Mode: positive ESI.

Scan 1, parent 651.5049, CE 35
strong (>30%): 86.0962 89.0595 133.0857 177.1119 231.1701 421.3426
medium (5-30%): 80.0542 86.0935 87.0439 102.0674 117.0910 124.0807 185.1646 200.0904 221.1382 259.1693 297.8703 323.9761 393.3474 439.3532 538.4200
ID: By mass alone: 117.0910 C6H13O2+, 89.0595 C4H9O2+, 87.0439 C4H7O2+, 86.0962 C5H12N+. The spectrum may be mixed. RT 3.4 min.

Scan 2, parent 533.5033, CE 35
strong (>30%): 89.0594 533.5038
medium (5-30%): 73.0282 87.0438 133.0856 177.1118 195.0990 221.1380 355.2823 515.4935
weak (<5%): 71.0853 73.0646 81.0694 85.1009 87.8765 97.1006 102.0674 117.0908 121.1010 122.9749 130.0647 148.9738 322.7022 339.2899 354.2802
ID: Best ion formula, uncertain: C34H65N2O2+. A better scan would help confirm this. (p = 0.75) The spectrum may be mixed. RT 3.4 min.
Assigned peaks: m/z 71.0853 C5H11+; m/z 73.0282 C3H5O2+; m/z 73.0646 C4H9O+; m/z 81.0694 C6H9+; m/z 85.1009 C6H13+; m/z 87.0438 C4H7O2+; m/z 97.1006 C7H13+; m/z 117.0908 C6H13O2+; m/z 121.1010 C9H13+; m/z 130.0647 C9H8N+; m/z 515.4935 C34H63N2O+ (H2O lost); m/z 533.5038 C34H65N2O2+ (precursor)

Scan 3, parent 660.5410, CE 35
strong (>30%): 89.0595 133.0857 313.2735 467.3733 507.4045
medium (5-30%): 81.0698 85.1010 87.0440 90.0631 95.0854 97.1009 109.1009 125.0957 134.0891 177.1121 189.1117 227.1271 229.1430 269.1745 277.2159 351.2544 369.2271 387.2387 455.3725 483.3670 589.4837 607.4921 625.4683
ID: Best ion formula, uncertain: C37H74NO8+. (p = 0.69) The spectrum may be mixed. RT 3.4 min.
Assigned peaks: m/z 81.0698 C6H9+; m/z 85.1010 C6H13+; m/z 87.0440 C4H7O2+; m/z 95.0854 C7H11+; m/z 97.1009 C7H13+; m/z 109.1009 C8H13+; m/z 125.0957 C8H13O+; m/z 189.1117 C9H17O4+; m/z 227.1271 C12H19O4+; m/z 229.1430 C12H21O4+; m/z 269.1745 C15H25O4+; m/z 277.2159 C18H29O2+; m/z 313.2735 C19H37O3+; m/z 351.2544 C24H33NO+•; m/z 455.3725 C27H51O5+; m/z 589.4837 C37H65O5+ (H9NO3 lost); m/z 607.4921 C37H67O6+ (2 H2O + NH3 lost)

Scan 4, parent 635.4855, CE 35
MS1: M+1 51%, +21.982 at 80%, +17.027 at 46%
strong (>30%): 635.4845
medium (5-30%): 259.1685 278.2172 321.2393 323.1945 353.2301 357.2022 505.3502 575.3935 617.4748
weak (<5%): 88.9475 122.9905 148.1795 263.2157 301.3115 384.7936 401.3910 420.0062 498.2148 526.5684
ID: Best ion formula, uncertain: C36H68NaO7+. RT 3.4 min.
Assigned peaks: m/z 259.1685 C17H23O2+; m/z 321.2393 C18H34NaO3+; m/z 505.3502 C28H50NaO6+ (C8H18O lost); m/z 617.4748 C36H66NaO6+ (H2O lost); m/z 635.4845 C36H68NaO7+ (precursor)

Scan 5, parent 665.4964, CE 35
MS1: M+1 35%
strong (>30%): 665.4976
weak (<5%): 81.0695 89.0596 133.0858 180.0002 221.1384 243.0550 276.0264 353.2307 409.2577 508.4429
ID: Ion C37H70NaO8+, likely [M+Na]+ of C37H70O8; structure open. A better scan would help confirm this. (p = 0.78). RT 3.4 min.
Assigned peaks: m/z 81.0695 C6H9+; m/z 353.2307 C20H33O5+; m/z 665.4976 C37H70NaO8+ (precursor)

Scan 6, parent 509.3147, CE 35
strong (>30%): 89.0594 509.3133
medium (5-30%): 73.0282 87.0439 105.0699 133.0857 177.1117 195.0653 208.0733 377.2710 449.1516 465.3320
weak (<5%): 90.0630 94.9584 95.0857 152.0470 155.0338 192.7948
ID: By mass alone: 155.0338 C7H7O4+, 105.0699 C8H9+, 95.0857 C7H11+, 89.0594 C4H9O2+, 87.0439 C4H7O2+, 73.0282 C3H5O2+. The spectrum may be mixed. RT 3.4 min.

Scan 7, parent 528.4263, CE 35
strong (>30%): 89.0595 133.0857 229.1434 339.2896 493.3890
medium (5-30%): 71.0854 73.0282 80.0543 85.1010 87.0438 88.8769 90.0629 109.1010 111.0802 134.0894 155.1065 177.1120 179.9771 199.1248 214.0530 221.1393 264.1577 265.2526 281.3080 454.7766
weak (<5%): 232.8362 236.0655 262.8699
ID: Best ion formula, uncertain: C30H58NO6+. The spectrum may be mixed. RT 3.4 min.
Assigned peaks: m/z 71.0854 C5H11+; m/z 73.0282 C3H5O2+; m/z 85.1010 C6H13+; m/z 87.0438 C4H7O2+; m/z 109.1010 C8H13+; m/z 111.0802 C7H11O+; m/z 155.1065 C9H15O2+; m/z 229.1434 C12H21O4+; m/z 264.1577 C15H22NO3+; m/z 265.2526 C18H33O+; m/z 339.2896 C21H39O3+ (C9H19NO3 lost); m/z 493.3890 C30H53O5+ (H2O + NH3 lost)

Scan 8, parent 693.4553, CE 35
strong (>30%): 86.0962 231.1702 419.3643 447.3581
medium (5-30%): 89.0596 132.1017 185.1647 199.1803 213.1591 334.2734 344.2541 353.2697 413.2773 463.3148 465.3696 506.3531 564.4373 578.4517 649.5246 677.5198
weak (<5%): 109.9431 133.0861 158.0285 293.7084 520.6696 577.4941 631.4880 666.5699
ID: By mass alone: 132.1017 C6H14NO2+, 89.0596 C4H9O2+, 86.0962 C5H12N+. The spectrum may be mixed. RT 3.4 min.

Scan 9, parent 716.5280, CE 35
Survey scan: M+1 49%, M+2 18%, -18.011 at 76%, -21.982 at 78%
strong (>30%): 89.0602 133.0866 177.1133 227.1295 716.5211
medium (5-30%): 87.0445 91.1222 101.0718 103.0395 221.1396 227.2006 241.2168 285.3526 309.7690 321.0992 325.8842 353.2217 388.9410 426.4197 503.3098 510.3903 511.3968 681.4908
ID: Losses from the precursor: H2O + NH3 to 681.4908. By mass alone: 89.0602 C4H9O2+, 87.0445 C4H7O2+. RT 3.4 min.

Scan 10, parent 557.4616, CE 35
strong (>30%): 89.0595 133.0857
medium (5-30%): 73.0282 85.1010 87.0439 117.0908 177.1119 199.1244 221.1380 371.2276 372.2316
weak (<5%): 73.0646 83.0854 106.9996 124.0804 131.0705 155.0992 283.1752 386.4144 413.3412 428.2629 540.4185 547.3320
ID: By mass alone: 117.0908 C6H13O2+, 89.0595 C4H9O2+, 87.0439 C4H7O2+, 85.1010 C6H13+, 73.0282 C3H5O2+. The spectrum may be mixed. RT 3.4 min.

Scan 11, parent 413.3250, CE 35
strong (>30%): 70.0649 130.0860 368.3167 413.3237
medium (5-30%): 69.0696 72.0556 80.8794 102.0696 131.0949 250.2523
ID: By mass alone: 130.0860 C6H12NO2+, 72.0556 C2H6N3+, 70.0649 C4H8N+, 69.0696 C5H9+. The spectrum may be mixed. RT 3.4 min.

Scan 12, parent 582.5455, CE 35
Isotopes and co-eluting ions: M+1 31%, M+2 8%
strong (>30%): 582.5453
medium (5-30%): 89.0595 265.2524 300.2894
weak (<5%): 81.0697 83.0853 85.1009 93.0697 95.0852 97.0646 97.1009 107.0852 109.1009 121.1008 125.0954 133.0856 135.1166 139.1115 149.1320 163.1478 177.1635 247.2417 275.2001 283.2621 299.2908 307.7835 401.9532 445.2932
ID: Best ion formula, uncertain: C36H72NO4+. (p = 0.78). RT 3.4 min.
Assigned peaks: m/z 81.0697 C6H9+; m/z 83.0853 C6H11+; m/z 85.1009 C6H13+; m/z 93.0697 C7H9+; m/z 95.0852 C7H11+; m/z 97.0646 C6H9O+; m/z 97.1009 C7H13+; m/z 107.0852 C8H11+; m/z 109.1009 C8H13+; m/z 121.1008 C9H13+; m/z 125.0954 C8H13O+; m/z 135.1166 C10H15+; m/z 139.1115 C9H15O+; m/z 149.1320 C11H17+; m/z 163.1478 C12H19+; m/z 177.1635 C13H21+; m/z 247.2417 C18H31+; m/z 265.2524 C18H33O+; m/z 275.2001 C18H27O2+; m/z 283.2621 C18H35O2+; m/z 300.2894 C18H38NO2+; m/z 582.5453 C36H72NO4+ (precursor)

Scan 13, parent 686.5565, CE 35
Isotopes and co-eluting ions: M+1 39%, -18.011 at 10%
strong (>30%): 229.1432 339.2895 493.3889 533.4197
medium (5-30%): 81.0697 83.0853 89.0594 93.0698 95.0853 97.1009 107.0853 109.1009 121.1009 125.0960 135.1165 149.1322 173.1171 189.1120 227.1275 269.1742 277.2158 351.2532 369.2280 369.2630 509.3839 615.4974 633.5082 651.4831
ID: Best ion formula, uncertain: C39H76NO8+. RT 3.4 min.
Assigned peaks: m/z 81.0697 C6H9+; m/z 83.0853 C6H11+; m/z 93.0698 C7H9+; m/z 95.0853 C7H11+; m/z 97.1009 C7H13+; m/z 107.0853 C8H11+; m/z 109.1009 C8H13+; m/z 121.1009 C9H13+; m/z 125.0960 C8H13O+; m/z 135.1165 C10H15+; m/z 149.1322 C11H17+; m/z 173.1171 C9H17O3+; m/z 189.1120 C9H17O4+; m/z 227.1275 C12H19O4+; m/z 229.1432 C12H21O4+; m/z 269.1742 C15H25O4+; m/z 277.2158 C18H29O2+; m/z 339.2895 C21H39O3+; m/z 351.2532 C21H35O4+; m/z 369.2630 C21H37O5+; m/z 615.4974 C39H67O5+ (H9NO3 lost); m/z 633.5082 C39H69O6+ (2 H2O + NH3 lost)

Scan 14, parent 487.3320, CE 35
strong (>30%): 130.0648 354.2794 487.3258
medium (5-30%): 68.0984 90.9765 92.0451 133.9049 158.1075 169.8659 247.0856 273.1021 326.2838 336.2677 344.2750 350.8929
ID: By mass alone: 130.0648 C9H8N+. Candidate ion formulas, none certain: C32H43N2O2+, score 0.29. The spectrum may be mixed. RT 3.4 min.

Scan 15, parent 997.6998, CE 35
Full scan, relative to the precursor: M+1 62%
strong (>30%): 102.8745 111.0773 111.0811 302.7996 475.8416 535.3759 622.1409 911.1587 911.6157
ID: The ion is C50H102NaO17+. Another ion of the same compound would help confirm this. Some main peaks are unassigned, so the spectrum may be mixed. RT 3.4 min.

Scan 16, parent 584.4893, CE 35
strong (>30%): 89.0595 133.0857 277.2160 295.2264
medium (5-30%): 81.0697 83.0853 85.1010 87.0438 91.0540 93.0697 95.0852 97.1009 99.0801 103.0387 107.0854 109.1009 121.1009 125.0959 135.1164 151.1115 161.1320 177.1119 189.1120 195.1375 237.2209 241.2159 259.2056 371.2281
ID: Best ion formula, uncertain: C34H66NO6+. (p = 0.54) The spectrum may be mixed. RT 3.4 min.
Assigned peaks: m/z 81.0697 C6H9+; m/z 83.0853 C6H11+; m/z 85.1010 C6H13+; m/z 87.0438 C4H7O2+; m/z 91.0540 C7H7+; m/z 93.0697 C7H9+; m/z 95.0852 C7H11+; m/z 97.1009 C7H13+; m/z 99.0801 C6H11O+; m/z 103.0387 C4H7O3+; m/z 107.0854 C8H11+; m/z 109.1009 C8H13+; m/z 121.1009 C9H13+; m/z 125.0959 C8H13O+; m/z 135.1164 C10H15+; m/z 151.1115 C10H15O+; m/z 161.1320 C12H17+; m/z 189.1120 C9H17O4+; m/z 195.1375 C12H19O2+; m/z 237.2209 C16H29O+; m/z 241.2159 C15H29O2+; m/z 259.2056 C18H27O+; m/z 277.2160 C18H29O2+; m/z 295.2264 C18H31O3+

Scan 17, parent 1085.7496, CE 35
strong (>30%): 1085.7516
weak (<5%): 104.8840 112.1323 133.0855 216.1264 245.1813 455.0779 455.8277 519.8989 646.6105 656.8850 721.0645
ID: Best ion formula, uncertain: C54H110NaO19+. Another ion of the same compound would help confirm this. RT 3.4 min.

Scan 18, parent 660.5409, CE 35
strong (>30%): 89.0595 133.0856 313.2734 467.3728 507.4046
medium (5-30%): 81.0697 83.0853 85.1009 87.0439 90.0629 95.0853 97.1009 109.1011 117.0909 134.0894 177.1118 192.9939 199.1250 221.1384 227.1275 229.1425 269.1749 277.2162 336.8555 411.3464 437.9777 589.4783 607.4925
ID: Best ion formula, uncertain: C37H74NO8+. (p = 0.69) The spectrum may be mixed. RT 3.4 min.
Assigned peaks: m/z 81.0697 C6H9+; m/z 83.0853 C6H11+; m/z 85.1009 C6H13+; m/z 87.0439 C4H7O2+; m/z 95.0853 C7H11+; m/z 97.1009 C7H13+; m/z 109.1011 C8H13+; m/z 117.0909 C6H13O2+; m/z 227.1275 C12H19O4+; m/z 229.1425 C12H21O4+; m/z 269.1749 C15H25O4+; m/z 277.2162 C18H29O2+; m/z 313.2734 C19H37O3+; m/z 411.3464 C25H47O4+; m/z 607.4925 C37H67O6+ (2 H2O + NH3 lost)

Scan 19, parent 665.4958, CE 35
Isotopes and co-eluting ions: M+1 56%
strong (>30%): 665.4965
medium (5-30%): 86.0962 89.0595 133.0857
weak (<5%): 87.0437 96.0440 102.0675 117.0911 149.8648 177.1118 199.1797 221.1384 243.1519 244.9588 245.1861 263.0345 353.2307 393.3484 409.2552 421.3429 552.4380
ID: By mass alone: 117.0911 C6H13O2+, 96.0440 C5H6NO+, 89.0595 C4H9O2+, 87.0437 C4H7O2+, 86.0962 C5H12N+. RT 3.4 min.

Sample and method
MS platform: Obitrap ID-X Tribrid
Study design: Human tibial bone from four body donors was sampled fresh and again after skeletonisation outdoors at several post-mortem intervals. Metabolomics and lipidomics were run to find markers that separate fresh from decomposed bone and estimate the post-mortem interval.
Sample metadata: run type: pooled QC; method: reversed-phase C18, positive ESI, lipidomics; material: Bone
Title: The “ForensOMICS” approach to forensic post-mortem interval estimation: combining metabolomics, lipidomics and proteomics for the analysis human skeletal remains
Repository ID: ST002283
